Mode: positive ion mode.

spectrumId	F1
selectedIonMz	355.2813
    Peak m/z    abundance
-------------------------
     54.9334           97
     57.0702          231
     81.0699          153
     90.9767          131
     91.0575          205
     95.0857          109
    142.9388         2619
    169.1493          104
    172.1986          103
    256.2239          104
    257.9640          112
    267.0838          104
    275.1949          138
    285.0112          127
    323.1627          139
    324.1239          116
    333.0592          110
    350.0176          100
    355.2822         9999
Fragments with one fitting formula: 81.0699 C6H9+, 57.0702 C4H9+. tR 22.8 min.

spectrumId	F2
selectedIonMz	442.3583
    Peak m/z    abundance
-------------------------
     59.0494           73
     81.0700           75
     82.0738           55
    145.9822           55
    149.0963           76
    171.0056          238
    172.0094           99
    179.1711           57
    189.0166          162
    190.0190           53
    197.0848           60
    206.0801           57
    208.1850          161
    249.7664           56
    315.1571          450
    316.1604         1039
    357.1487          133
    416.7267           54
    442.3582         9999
Fragments with one fitting formula: 149.0963 C10H13O+, 81.0700 C6H9+, 59.0494 C3H7O+. tR 22.9 min.

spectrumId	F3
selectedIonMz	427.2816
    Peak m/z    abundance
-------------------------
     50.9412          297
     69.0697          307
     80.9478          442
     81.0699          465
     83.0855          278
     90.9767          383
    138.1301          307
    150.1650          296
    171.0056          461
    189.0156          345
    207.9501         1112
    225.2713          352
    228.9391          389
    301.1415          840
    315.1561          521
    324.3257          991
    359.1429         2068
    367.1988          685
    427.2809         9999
Fragments with one fitting formula: 83.0855 C6H11+, 81.0699 C6H9+, 69.0697 C5H9+. tR 22.5 min.

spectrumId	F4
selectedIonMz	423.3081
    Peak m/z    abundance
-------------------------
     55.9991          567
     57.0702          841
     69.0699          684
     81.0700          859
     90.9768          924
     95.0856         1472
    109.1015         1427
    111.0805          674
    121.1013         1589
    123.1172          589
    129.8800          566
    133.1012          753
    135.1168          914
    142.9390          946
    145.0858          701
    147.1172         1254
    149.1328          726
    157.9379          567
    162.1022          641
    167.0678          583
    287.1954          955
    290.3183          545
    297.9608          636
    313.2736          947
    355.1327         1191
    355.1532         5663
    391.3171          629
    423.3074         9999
Fragments with one fitting formula: 162.1022 C9H12N3+, 149.1328 C11H17+, 147.1172 C11H15+, 135.1168 C10H15+, 133.1012 C10H13+, 123.1172 C9H15+, 121.1013 C9H13+, 109.1015 C8H13+, 95.0856 C7H11+, 81.0700 C6H9+, 69.0699 C5H9+, 57.0702 C4H9+. tR 22.6 min.

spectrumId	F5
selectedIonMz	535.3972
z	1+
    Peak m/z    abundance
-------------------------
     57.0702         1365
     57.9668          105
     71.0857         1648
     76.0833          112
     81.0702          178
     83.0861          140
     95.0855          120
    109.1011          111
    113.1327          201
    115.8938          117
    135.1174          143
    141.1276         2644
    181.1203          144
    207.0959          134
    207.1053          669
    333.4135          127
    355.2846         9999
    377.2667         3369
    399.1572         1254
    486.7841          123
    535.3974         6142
Best ion formula, uncertain: C30H56NaO6+. tR 23.4 min.
Peaks:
- 57.0702 C4H9+
- 71.0857 C5H11+
- 141.1276 C9H17O+
- 355.2846 C21H39O4+ (loss of C9H17NaO2)
- 377.2667 C21H38NaO4+ (loss of C9H18O2)
- 535.3974 C30H56NaO6+ precursor

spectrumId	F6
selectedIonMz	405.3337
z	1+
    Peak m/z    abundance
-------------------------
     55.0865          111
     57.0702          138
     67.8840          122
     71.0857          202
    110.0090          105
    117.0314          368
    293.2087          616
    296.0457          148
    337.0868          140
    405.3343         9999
Candidate ion formulas, none certain: C24H46NaO3+ 0.09. Fragments with one fitting formula: 71.0857 C5H11+, 57.0702 C4H9+. tR 22.7 min.

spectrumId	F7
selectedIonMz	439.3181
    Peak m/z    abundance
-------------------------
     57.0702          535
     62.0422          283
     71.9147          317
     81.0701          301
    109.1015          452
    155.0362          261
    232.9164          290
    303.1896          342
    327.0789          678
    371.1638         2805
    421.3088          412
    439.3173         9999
Best ion formula, uncertain: C27H44NaO3+. tR 23.1 min.

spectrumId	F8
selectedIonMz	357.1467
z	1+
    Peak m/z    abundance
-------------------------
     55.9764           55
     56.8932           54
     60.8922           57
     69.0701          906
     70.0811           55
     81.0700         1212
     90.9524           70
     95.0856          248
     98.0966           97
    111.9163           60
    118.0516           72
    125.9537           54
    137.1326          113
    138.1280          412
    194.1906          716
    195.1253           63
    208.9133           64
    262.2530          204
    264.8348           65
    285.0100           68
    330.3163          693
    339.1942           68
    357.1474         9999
Fragments with one fitting formula: 138.1280 C9H16N+, 137.1326 C10H17+, 98.0966 C6H12N+, 95.0856 C7H11+, 81.0700 C6H9+, 69.0701 C5H9+. tR 23.0 min.

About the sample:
MS platform: Q Exactive HF
Study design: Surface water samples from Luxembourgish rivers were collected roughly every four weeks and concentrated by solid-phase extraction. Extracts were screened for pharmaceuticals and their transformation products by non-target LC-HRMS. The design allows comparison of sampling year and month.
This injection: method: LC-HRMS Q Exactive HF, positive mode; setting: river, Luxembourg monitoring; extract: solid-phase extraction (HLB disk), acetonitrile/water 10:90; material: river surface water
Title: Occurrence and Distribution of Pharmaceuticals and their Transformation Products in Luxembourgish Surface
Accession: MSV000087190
